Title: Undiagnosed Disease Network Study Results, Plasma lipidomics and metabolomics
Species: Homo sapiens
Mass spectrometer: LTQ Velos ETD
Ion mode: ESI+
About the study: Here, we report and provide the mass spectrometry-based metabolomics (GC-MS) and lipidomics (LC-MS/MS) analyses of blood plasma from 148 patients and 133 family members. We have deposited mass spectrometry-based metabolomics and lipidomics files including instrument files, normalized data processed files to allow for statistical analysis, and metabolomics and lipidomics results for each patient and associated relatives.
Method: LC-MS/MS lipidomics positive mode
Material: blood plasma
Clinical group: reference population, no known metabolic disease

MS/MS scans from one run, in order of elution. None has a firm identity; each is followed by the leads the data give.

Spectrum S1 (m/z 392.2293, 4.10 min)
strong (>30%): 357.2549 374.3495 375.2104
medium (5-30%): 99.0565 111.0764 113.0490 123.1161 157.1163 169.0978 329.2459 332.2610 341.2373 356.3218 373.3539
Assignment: Tentative composition C18H34NO8+. A better scan would help confirm this. Some main peaks are unassigned, so the spectrum may be mixed.

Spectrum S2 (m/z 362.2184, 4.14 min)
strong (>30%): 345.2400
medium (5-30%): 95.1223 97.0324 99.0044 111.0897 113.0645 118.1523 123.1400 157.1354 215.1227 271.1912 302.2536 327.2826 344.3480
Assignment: Tentative composition C17H32NO7+. A better scan would help confirm this. Some main peaks are unassigned, so the spectrum may be mixed.

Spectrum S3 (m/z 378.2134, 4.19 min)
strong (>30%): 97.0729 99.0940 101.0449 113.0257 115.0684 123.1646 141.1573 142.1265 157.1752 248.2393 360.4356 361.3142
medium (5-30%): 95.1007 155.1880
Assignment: Tentative composition C17H32NO8+. A better scan would help confirm this. Some main peaks are unassigned, so the spectrum may be mixed.

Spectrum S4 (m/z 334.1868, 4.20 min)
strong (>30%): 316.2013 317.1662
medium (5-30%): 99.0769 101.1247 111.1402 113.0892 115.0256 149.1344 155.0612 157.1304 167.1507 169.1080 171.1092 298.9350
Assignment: The ion is C15H28NO7+. A better scan would help confirm this. Some main peaks are unassigned, so the spectrum may be mixed.

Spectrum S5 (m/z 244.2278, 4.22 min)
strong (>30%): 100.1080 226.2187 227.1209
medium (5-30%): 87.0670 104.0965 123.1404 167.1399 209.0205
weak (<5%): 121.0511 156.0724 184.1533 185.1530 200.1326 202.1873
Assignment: Tentative composition C14H30NO2+. Some main peaks are unassigned, so the spectrum may be mixed.

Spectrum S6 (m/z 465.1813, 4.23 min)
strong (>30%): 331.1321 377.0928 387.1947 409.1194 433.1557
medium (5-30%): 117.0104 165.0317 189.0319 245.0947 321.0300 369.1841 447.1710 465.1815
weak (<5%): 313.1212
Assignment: Formula candidates: C20H35O8P2+, score 0.51. The first would be C20H34O8P2 as [M+H]+. Under C20H35O8P2+: peaks explained: 447.1710 C20H33O7P2+, 433.1557 C19H31O7P2+, 409.1194 C16H27O8P2+, 377.0928 C15H23O7P2+, 369.1841 C19H30O5P+, 321.0300 C11H15O7P2+, 313.1212 C15H22O5P+, 245.0947 C11H18O4P+, 189.0319 C7H10O4P+, 165.0317 C5H10O4P+. Mass differences fit CH4O to 433.1557, C4H8 to 409.1194.

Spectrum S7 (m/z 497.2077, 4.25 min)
strong (>30%): 197.0582 [C6H14O5P+] 245.0947 [C11H18O4P+] 301.1576 [C15H26O4P+] 401.2103 [C20H34O6P+]
medium (5-30%): 97.0051 [CH6O3P+] 149.0369 [C5H10O3P+] 167.0475 [C5H12O4P+] 189.0319 [C7H10O4P+] 241.0635 [C11H14O4P+] 391.1085 419.2213 447.1713 [C20H33O7P2+]
weak (<5%): 101.0599 409.1195
Assignment: Tentative composition C21H39O9P2+.

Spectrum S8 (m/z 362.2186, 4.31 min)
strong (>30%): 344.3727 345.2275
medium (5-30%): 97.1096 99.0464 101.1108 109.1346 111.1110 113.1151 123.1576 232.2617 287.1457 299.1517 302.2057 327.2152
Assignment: Tentative composition C17H32NO7+. A better scan would help confirm this. Some main peaks are unassigned, so the spectrum may be mixed.

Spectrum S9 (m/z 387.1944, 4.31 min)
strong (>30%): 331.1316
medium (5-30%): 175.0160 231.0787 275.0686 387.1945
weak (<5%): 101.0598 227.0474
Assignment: Formula candidates: C19H32O6P+, score 0.21. Mass differences fit C4H8 to 331.1316.

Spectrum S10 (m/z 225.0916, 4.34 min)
strong (>30%): 197.0967 [C14H13O+] 225.0918 [C15H13O2+ (precursor)]
medium (5-30%): 105.0336 [C7H5O+] 165.0704 [C13H9+]
weak (<5%): 133.0289
Assignment: [M+H-H2O]+ of C15H14O3; best candidate, uncertain: methyl 2-hydroxy-2,2-diphenylacetate, COC(=O)C(O)(c1ccccc1)c1ccccc1.
Ranked candidates for C15H14O3 [M+H-H2O]+: methyl 2-hydroxy-2,2-diphenylacetate, COC(=O)C(O)(c1ccccc1)c1ccccc1: 0.69 | other: 0.31

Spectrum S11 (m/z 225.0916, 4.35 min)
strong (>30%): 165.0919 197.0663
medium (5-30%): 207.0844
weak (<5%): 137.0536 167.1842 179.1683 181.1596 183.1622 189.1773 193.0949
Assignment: The ion is C15H13O2+. A better scan would help confirm this. Some main peaks are unassigned, so the spectrum may be mixed.

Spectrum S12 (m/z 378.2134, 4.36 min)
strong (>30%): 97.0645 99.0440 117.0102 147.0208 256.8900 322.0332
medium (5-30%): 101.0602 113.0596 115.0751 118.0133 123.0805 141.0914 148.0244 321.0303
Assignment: Tentative composition C17H32NO8+. A better scan would help confirm this.

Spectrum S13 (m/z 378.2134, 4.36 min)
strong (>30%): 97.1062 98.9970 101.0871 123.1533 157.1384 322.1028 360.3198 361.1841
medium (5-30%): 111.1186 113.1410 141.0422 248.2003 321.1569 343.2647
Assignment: Tentative composition C17H32NO8+. A better scan would help confirm this. Some main peaks are unassigned, so the spectrum may be mixed.

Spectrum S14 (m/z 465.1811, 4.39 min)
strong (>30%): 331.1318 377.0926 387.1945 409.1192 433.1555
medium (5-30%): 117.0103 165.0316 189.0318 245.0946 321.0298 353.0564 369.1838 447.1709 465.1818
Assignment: Formula candidates: C20H35O8P2+, score 0.61. The first would be C20H34O8P2 as [M+H]+. Under C20H35O8P2+: main product ions: 447.1709 C20H33O7P2+, 433.1555 C19H31O7P2+, 409.1192 C16H27O8P2+, 377.0926 C15H23O7P2+, 369.1838 C19H30O5P+, 353.0564 C12H19O8P2+, 321.0298 C11H15O7P2+, 245.0946 C11H18O4P+, 189.0318 C7H10O4P+, 165.0316 C5H10O4P+. Mass differences fit CH4O to 433.1555, C4H8 to 409.1192.

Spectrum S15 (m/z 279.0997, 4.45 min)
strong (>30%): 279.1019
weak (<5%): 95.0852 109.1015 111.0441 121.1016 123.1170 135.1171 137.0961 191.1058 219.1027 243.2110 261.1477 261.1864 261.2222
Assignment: Fragments with one fitting formula: 135.1171 C10H15+, 123.1170 C9H15+, 121.1016 C9H13+, 111.0441 C6H7O2+, 109.1015 C8H13+, 95.0852 C7H11+.
